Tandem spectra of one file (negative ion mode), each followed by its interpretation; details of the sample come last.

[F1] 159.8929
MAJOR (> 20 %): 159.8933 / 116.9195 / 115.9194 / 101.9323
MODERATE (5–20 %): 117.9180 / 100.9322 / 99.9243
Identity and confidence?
Reads as inorganic or metal-containing ion. The spectrum may be mixed. It comes off at 26.6 min. Collision energy 21.5.

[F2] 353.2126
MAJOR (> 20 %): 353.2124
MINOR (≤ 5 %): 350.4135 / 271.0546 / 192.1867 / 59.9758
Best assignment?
Ion formula probably C23H29O3-. A better scan would help confirm this. It comes off at 26.6 min. Collision energy 21.5.

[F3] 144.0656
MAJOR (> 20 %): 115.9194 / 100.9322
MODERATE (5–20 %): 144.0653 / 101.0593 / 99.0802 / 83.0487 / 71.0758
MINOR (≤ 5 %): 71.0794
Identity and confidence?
Reads as inorganic or metal-containing ion. It comes off at 26.6 min. Collision energy 21.5.

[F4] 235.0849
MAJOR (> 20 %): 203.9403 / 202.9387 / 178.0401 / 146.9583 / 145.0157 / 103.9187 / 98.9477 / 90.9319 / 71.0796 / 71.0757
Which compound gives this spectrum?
Reads as inorganic or metal-containing ion. A better scan would help confirm this. It comes off at 26.5 min. Collision energy 21.5.

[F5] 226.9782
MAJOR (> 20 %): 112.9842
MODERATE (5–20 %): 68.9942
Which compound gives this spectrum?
Reads as inorganic or metal-containing ion. A better scan would help confirm this. It comes off at 26.6 min. Collision energy 21.5.

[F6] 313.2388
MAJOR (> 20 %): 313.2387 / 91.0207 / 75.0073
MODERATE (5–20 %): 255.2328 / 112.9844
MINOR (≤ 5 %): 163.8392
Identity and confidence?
Ion C18H33O4-, likely [M-H]- of C18H34O4; structure open. Some main peaks are unassigned, so the spectrum may be mixed. The spectrum may be mixed. It comes off at 26.6 min. Collision energy 21.5.

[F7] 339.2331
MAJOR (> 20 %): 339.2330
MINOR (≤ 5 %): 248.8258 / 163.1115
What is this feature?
Likely 2,2`-Methylenebis(6-tert-butyl-p-cresol), Cc1cc(Cc2cc(C)cc(C(C)(C)C)c2O)c(O)c(C(C)(C)C)c1 (C23H32O2, [M-H]-). It comes off at 26.5 min. Collision energy 21.5.

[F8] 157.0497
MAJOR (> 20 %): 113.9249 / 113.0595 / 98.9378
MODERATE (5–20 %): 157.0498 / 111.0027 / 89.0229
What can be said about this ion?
Reads as inorganic or metal-containing ion. The spectrum may be mixed. It comes off at 26.6 min. Collision energy 21.5.

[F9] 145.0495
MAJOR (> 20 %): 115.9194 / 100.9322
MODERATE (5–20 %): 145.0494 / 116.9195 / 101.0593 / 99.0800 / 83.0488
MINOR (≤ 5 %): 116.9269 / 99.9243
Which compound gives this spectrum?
Reads as inorganic or metal-containing ion. The spectrum may be mixed. It comes off at 26.6 min. Collision energy 21.5.

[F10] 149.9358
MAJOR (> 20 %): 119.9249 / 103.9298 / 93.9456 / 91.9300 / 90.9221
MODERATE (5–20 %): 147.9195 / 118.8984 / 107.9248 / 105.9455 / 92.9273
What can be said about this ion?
Reads as inorganic or metal-containing ion. It comes off at 26.6 min. Collision energy 21.5.

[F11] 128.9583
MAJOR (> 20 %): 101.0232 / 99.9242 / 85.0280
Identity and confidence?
Reads as inorganic or metal-containing ion. A better scan would help confirm this. The spectrum may be mixed. It comes off at 26.6 min. Collision energy 21.5.

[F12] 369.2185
MAJOR (> 20 %): 295.1819 [C19H23N2O-] / 233.1660 [C14H21N2O-] / 71.0705
MODERATE (5–20 %): 147.0099 / 112.9838
MINOR (≤ 5 %): 81.9712
What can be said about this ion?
Ion formula probably C22H29N2O3-. A better scan would help confirm this. It comes off at 26.5 min. Collision energy 21.5.

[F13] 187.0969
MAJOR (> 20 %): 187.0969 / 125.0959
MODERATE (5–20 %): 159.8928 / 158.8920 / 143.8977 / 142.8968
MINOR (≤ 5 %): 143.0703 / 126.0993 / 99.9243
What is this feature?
Reads as inorganic or metal-containing ion. A better scan would help confirm this. It comes off at 26.5 min. Collision energy 21.5.

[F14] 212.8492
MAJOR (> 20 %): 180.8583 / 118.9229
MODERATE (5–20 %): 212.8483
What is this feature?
Reads as inorganic or metal-containing ion. The spectrum may be mixed. It comes off at 26.6 min. Collision energy 21.5.

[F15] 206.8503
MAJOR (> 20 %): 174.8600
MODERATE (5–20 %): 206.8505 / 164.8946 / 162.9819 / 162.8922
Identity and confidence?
Reads as inorganic or metal-containing ion. The spectrum may be mixed. It comes off at 26.5 min. Collision energy 21.5.

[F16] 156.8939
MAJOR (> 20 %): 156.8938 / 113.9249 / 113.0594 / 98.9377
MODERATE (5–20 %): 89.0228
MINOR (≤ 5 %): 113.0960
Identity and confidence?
Reads as inorganic or metal-containing ion. The spectrum may be mixed. It comes off at 26.5 min. Collision energy 21.5.

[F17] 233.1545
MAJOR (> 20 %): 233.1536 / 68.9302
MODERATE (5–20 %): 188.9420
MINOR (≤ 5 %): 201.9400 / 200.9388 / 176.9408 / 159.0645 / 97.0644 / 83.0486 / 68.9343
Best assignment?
Reads as inorganic or metal-containing ion. A better scan would help confirm this. It comes off at 26.6 min. Collision energy 21.5.

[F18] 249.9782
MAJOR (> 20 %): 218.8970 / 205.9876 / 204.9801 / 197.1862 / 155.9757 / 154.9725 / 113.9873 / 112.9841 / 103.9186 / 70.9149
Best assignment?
Reads as inorganic or metal-containing ion. The spectrum may be mixed. It comes off at 26.6 min. Collision energy 21.5.

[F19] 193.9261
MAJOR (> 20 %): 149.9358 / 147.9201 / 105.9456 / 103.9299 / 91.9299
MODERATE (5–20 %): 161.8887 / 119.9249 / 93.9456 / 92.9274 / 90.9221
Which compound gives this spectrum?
Reads as inorganic or metal-containing ion. It comes off at 26.6 min. Collision energy 21.5.

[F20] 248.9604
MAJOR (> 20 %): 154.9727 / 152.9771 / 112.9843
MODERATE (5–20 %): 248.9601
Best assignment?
Reads as inorganic or metal-containing ion. It comes off at 26.5 min. Collision energy 21.5.

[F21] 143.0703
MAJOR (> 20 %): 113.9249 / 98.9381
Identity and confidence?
Reads as inorganic or metal-containing ion. The spectrum may be mixed. It comes off at 26.5 min. Collision energy 21.5.

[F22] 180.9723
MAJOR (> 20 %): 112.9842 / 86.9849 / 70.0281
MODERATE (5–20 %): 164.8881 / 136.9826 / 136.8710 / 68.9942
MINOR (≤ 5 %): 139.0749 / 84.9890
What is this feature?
Reads as inorganic or metal-containing ion. It comes off at 26.5 min. Collision energy 21.5.

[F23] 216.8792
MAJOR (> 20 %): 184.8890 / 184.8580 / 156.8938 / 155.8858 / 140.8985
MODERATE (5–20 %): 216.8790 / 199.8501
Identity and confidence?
Reads as inorganic or metal-containing ion. It comes off at 26.6 min. Collision energy 21.5.

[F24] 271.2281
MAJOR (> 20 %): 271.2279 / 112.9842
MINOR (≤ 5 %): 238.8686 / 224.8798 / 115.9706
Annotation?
Ion formula probably C16H31O3-. A better scan would help confirm this. The spectrum may be mixed. It comes off at 26.5 min. Collision energy 21.5.

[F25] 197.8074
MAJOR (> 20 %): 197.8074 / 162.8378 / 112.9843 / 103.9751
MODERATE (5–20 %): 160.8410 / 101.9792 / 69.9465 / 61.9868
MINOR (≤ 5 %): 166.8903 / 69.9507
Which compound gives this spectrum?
Reads as inorganic or metal-containing ion. The spectrum may be mixed. It comes off at 26.6 min. Collision energy 21.5.

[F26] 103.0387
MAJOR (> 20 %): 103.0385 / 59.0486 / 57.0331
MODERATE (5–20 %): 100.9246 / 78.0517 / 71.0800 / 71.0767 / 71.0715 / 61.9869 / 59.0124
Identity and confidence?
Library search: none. No confident formula. Precursor loses CO2 to 59.0486, CH2O2 to 57.0331. It comes off at 26.5 min. Collision energy 21.5.

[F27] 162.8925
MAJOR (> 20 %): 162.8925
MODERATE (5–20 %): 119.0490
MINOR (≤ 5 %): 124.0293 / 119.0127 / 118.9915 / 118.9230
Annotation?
Reads as inorganic or metal-containing ion. A better scan would help confirm this. The spectrum may be mixed. It comes off at 26.6 min. Collision energy 21.5.

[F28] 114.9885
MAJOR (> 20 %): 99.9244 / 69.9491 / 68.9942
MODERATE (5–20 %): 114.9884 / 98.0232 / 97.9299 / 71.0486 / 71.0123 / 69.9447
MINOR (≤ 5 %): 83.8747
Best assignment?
Reads as inorganic or metal-containing ion. A better scan would help confirm this. The spectrum may be mixed. It comes off at 26.6 min. Collision energy 21.5.

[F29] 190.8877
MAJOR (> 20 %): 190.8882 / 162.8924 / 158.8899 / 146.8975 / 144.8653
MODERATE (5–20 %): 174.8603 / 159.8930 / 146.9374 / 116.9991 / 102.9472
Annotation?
Reads as inorganic or metal-containing ion. The spectrum may be mixed. It comes off at 26.6 min. Collision energy 21.5.

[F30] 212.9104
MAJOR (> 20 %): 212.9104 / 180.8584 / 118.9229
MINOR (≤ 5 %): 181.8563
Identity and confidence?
Reads as inorganic or metal-containing ion. It comes off at 26.6 min. Collision energy 21.5.

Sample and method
Source: Solanum lycopersicum
Mass spectrometer: Thermo Q Exactive Plus Orbitrap
Material: roots
Strain: Moneymaker
Extract: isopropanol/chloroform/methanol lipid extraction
Treatment: control (no waterlogging)
Method: C30 reversed phase, negative mode
This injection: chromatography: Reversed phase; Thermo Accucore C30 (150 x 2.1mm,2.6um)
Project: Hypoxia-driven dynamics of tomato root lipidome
